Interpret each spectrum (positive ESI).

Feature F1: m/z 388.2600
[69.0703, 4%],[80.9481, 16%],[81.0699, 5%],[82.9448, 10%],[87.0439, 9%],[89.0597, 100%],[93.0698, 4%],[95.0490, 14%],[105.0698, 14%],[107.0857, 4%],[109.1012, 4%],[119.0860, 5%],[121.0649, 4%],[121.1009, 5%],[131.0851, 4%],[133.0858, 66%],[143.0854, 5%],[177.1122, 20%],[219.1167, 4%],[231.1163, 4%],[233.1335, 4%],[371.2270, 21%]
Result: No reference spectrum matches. Tentative formulas, best first: C20H39NO4P+, score 0.12. Low-mass fragments fit 133.0858 C6H13O3+, 121.1009 C9H13+, 105.0698 C8H9+, 95.0490 C6H7O+, 89.0597 C4H9O2+, 87.0439 C4H7O2+. Commonly read as 133.0858 (polyethylene glycol unit), 89.0597 (polyethylene glycol unit), though other structures fit. Retention time: 307 s.

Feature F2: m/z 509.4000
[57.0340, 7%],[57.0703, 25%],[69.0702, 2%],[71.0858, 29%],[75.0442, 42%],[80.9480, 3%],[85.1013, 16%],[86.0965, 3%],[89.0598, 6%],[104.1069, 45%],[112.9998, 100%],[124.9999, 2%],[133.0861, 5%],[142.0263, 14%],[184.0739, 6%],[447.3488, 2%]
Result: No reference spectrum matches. Formula: undetermined. Low-mass fragments fit 133.0861 C6H13O3+, 104.1069 C5H14NO+, 89.0598 C4H9O2+, 85.1013 C6H13+, 75.0442 C3H7O2+, 71.0858 C5H11+, 57.0703 C4H9+, 57.0340 C3H5O+. Commonly read as 104.1069 (choline), though other structures fit. Retention time: 310 s.

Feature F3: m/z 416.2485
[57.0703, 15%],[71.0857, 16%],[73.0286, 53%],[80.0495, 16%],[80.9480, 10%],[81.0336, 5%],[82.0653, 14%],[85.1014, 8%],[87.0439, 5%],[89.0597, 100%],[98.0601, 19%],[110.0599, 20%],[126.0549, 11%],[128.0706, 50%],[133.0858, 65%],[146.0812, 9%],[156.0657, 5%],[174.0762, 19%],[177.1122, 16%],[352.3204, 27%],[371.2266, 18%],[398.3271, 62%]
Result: Tentative composition C17H38NO10+. Likely class: Carboxylic acids and derivatives. This scan alone may not settle the call. Confidence 0.86. Retention time: 312 s.
Fragment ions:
371.2266: C16H35O9+ (CH3NO lost)
177.1122: C8H17O4+
174.0762: C7H12NO4+
156.0657: C7H10NO3+
133.0858: C6H13O3+
89.0597: C4H9O2+
87.0439: C4H7O2+
85.1014: C6H13+
81.0336: C5H5O+
73.0286: C3H5O2+
71.0857: C5H11+
57.0703: C4H9+

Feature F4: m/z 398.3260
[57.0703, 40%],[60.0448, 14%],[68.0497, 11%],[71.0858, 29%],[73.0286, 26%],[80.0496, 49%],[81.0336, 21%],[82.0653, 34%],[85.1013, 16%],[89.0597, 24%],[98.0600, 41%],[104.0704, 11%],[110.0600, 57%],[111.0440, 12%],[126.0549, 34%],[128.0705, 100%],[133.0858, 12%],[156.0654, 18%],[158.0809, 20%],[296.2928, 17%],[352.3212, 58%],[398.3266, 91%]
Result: Tentative composition C23H44NO4+. This scan alone may not settle the call. Confidence 0.81. Retention time: 316 s.
Fragment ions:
398.3266: C23H44NO4+ (precursor)
352.3212: C22H42NO2+ (CH2O2 lost)
158.0809: C7H12NO3+
156.0654: C7H10NO3+
128.0705: C6H10NO2+
126.0549: C6H8NO2+
111.0440: C6H7O2+
110.0600: C6H8NO+
104.0704: C4H10NO2+
98.0600: C5H8NO+
85.1013: C6H13+
82.0653: C5H8N+
81.0336: C5H5O+
80.0496: C5H6N+
73.0286: C3H5O2+
71.0858: C5H11+
68.0497: C4H6N+
60.0448: C2H6NO+
57.0703: C4H9+

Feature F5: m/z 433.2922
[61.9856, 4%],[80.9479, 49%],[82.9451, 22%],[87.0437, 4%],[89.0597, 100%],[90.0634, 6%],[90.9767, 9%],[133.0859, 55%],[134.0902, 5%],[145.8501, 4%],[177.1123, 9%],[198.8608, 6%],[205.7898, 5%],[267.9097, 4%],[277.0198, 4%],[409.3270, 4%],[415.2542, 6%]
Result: Tentative composition C24H42NaO5+. Confidence 0.57. Retention time: 318 s.
Fragment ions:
87.0437: C4H7O2+

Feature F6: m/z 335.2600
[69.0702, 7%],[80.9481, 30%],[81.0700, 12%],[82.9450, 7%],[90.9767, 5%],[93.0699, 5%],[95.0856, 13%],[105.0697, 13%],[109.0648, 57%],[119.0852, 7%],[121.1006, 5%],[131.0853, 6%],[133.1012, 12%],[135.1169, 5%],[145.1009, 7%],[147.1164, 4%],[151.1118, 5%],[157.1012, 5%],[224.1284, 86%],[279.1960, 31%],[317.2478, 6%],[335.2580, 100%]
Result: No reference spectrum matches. Formula: undetermined. Low-mass fragments fit 151.1118 C10H15O+, 135.1169 C10H15+, 133.1012 C10H13+, 131.0853 C10H11+, 121.1006 C9H13+, 119.0852 C9H11+, 109.0648 C7H9O+, 105.0697 C8H9+, 95.0856 C7H11+, 93.0699 C7H9+, 81.0700 C6H9+, 69.0702 C5H9+. Retention time: 320 s.

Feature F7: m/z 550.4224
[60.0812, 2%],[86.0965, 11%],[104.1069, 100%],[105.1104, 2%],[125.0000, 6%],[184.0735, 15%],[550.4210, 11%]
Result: Probably LPC O-21:1, C29H60NO6P, as [M+H]+. Confidence 0.81. Retention time: 321 s.
Fragment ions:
550.4210: C29H61NO6P+ (precursor)
184.0735: C5H15NO4P+
125.0000: C2H6O4P+
104.1069: C5H14NO+
86.0965: C5H12N+

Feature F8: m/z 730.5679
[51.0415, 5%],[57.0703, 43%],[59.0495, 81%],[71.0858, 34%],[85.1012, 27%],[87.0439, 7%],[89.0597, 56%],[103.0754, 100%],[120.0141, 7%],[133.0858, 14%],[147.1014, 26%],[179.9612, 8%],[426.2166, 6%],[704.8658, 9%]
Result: C37H80NO12+; most likely C37H76O12 as [M+NH4]+. No structure assigned. Likely class: Organooxygen compounds. Confidence 0.89. Retention time: 340 s.
Fragment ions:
147.1014: C7H15O3+
133.0858: C6H13O3+
103.0754: C5H11O2+
89.0597: C4H9O2+
87.0439: C4H7O2+
85.1012: C6H13+
71.0858: C5H11+
59.0495: C3H7O+
57.0703: C4H9+
Structure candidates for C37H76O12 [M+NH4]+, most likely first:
CCCCCCCCCCCCCCOCCOCCOCCOCCOCCOCCOCCOCCOCCOCCOCCOC (in silico) 19%
CCCCCCCCCCCCCCCOCCOCCOCCOCCOCCOCCOCCOCCOCCOCCOCCO 5%
not listed 76%

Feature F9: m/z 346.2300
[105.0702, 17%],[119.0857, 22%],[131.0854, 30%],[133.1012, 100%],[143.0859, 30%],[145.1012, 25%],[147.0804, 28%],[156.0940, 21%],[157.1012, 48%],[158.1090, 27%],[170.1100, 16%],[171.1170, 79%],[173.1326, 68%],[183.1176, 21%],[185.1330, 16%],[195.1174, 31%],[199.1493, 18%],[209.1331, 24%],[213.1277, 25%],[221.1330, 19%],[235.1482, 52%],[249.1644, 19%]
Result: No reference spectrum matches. Formula: undetermined. Low-mass fragments fit 173.1326 C13H17+, 171.1170 C13H15+, 157.1012 C12H13+, 145.1012 C11H13+, 143.0859 C11H11+, 133.1012 C10H13+, 131.0854 C10H11+, 119.0857 C9H11+, 105.0702 C8H9+. Retention time: 345 s.

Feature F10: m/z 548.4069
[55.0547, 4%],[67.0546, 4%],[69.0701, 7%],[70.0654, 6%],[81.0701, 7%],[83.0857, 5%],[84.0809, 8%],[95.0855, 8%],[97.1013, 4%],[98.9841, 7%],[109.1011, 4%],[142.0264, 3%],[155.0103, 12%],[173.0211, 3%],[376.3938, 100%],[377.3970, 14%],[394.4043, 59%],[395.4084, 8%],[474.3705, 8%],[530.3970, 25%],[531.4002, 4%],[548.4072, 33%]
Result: Probably LPE O-24:2, C29H58NO6P, as [M+H]+. This scan alone may not settle the call. Confidence 0.84. Retention time: 351 s.
Fragment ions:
548.4072: C29H59NO6P+ (precursor)
530.3970: C29H57NO5P+ (H2O lost)
474.3705: C26H53NO4P+ (C3H6O2 lost)
394.4043: C26H52NO+ (C3H7O5P lost)
376.3938: C26H50N+ (C3H9O6P lost)
155.0103: C3H8O5P+
109.1011: C8H13+
98.9841: H4O4P+
97.1013: C7H13+
95.0855: C7H11+
84.0809: C5H10N+
83.0857: C6H11+
81.0701: C6H9+
70.0654: C4H8N+
69.0701: C5H9+

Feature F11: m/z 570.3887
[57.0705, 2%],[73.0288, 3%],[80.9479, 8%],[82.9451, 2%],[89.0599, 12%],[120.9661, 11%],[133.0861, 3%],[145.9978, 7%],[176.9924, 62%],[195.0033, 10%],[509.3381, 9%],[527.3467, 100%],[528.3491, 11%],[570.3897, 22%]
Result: A weak lead: LPE O-24:2, C29H58NO6P, [M+Na]+. Confidence 0.68. Retention time: 351 s.
Fragment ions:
570.3897: C29H58NNaO6P+ (precursor)
527.3467: C27H53NaO6P+ (C2H5N lost)
509.3381: C27H51NaO5P+ (C2H7NO lost)
195.0033: C3H9NaO6P+
176.9924: C3H7NaO5P+
145.9978: C2H6NNaO3P+

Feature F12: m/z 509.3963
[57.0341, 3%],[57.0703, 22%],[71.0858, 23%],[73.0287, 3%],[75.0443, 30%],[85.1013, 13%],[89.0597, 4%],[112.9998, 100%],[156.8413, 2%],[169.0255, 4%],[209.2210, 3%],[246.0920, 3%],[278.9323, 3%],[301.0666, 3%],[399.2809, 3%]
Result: C27H58O6P+; most likely C27H57O6P as [M+H]+. No structure assigned. Confidence 0.76. Retention time: 357 s.
Fragment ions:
112.9998: CH6O4P+
85.1013: C6H13+
75.0443: C3H7O2+
71.0858: C5H11+
57.0703: C4H9+
Structure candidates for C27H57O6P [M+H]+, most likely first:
CCCCCCCCCCCCCCCCCCCCCCCOCC(O)COP(=O)(O)OC (in silico) 13%
not listed 87%

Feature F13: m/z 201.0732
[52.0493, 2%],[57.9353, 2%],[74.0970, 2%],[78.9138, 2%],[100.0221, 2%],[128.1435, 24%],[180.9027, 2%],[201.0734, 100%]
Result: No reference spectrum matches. Formula: undetermined. Retention time: 370 s.

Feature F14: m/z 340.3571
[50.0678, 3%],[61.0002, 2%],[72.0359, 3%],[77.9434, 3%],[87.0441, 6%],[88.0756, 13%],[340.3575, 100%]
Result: The ion is C22H46NO+. This scan alone may not settle the call. Retention time: 376 s.

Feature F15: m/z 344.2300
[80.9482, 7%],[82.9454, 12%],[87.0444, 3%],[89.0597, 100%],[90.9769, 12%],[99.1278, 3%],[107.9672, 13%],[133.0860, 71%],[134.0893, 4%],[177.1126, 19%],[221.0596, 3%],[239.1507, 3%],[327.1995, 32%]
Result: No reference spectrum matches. Formula: undetermined. Low-mass fragments fit 133.0860 C6H13O3+, 89.0597 C4H9O2+. Commonly read as 133.0860 (polyethylene glycol unit), 89.0597 (polyethylene glycol unit), though other structures fit. Retention time: 429 s.

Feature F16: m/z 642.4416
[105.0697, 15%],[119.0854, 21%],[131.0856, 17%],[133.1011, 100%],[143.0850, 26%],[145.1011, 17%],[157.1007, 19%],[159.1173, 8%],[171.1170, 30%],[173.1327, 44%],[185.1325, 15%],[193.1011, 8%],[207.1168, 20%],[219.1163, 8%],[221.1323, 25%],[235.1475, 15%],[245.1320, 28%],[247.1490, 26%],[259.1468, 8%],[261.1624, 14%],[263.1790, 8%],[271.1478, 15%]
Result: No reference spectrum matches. Tentative formulas, best first: C31H64NO12+, score 0.40. Low-mass fragments fit 173.1327 C13H17+, 171.1170 C13H15+, 159.1173 C12H15+, 157.1007 C12H13+, 145.1011 C11H13+, 143.0850 C11H11+, 133.1011 C10H13+, 131.0856 C10H11+, 119.0854 C9H11+, 105.0697 C8H9+. Retention time: 440 s.

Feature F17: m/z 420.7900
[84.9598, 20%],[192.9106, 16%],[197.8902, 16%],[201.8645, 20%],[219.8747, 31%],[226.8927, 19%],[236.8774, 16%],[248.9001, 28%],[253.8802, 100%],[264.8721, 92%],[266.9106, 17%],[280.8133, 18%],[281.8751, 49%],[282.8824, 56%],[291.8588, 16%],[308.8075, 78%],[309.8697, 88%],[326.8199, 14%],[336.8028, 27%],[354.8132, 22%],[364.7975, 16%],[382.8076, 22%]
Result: Reads as inorganic or metal-containing ion. Confidence 0.80. Retention time: 495 s.

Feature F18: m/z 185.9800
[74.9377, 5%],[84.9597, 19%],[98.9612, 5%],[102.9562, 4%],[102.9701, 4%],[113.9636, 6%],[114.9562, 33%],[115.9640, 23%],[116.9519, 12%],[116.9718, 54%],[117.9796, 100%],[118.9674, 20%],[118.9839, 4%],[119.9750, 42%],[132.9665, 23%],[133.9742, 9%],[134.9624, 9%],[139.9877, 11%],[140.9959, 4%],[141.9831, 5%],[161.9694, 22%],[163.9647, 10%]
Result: Reads as inorganic or metal-containing ion. Confidence 0.80. Retention time: 495 s.

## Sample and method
Source given for the study: environmental samples
Mass spectrometer: Q Exactive
Preparation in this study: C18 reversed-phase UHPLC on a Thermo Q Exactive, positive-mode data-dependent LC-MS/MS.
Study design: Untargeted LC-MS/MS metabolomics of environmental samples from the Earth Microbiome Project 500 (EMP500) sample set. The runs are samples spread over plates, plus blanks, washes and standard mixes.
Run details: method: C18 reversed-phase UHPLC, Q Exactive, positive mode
Study: EMP 500 Metabolomics
Tags: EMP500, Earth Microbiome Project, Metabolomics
